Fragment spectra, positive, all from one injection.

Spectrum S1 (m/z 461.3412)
+++ [33-100%]: [100.111 [C6H14N+] / 340.259]
++ [8-33%]: [114.090 [C6H12NO+] / 129.102 / 199.180 [C11H23N2O+] / 227.175 [C12H23N2O2+] / 235.180 [C14H23N2O+] / 341.263]
+ [0-8%]: [100.074 / 101.114 / 142.086 [C7H12NO2+] / 185.165 / 213.160 / 228.179 / 236.184 / 249.196]
Assignment: C26H45N4O3+; most likely C26H44N4O3 as [M+H]+. No structure assigned. (p = 0.81). Retention time: 6.9 min.

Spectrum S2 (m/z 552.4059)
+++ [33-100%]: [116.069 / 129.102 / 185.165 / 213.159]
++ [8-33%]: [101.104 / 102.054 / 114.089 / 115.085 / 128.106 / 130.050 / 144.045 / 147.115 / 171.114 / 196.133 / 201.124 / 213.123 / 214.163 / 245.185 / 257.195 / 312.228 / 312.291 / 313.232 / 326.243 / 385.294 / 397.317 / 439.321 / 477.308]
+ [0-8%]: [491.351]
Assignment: Small ions: 116.069 C5H10NO2+, 115.085 C5H11N2O+, 102.054 C4H8NO2+. Retention time: 7.4 min.

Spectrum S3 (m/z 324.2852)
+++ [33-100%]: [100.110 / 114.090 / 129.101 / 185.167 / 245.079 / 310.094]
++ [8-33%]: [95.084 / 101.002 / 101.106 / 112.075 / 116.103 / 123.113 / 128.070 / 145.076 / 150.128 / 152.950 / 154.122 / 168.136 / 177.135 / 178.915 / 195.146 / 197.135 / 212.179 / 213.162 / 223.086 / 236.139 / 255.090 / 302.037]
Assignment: Small ions: 101.106 C5H13N2+, 100.110 C6H14N+. Retention time: 8.0 min.

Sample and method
Organism: Photorhabdus or Xenorhabdus
Mass spectrometer: impact
Preparation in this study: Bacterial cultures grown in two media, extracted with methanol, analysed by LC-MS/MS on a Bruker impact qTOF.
Extract: methanol
Material: bacterial culture extract
Method: Bruker impact qTOF LC-MS/MS
Study: PhotoXeno Thai screen
Accession: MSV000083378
